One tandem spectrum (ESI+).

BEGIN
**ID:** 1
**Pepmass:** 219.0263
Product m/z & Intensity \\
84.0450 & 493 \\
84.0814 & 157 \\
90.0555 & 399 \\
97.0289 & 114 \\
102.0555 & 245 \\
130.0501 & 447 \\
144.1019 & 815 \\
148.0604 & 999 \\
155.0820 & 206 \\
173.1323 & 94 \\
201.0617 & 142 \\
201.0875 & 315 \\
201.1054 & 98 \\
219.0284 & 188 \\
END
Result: Small ions: 130.0501 C5H8NO3+, 97.0289 C5H5O2+. Formula: undetermined. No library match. tR 38 s.

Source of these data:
Source given for the study: environmental samples
Acquired on: Q Exactive
Preparation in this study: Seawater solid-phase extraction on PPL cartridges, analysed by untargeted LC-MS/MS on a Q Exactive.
Material: coastal sea water DOM
Extract: PPL solid-phase extraction
Title: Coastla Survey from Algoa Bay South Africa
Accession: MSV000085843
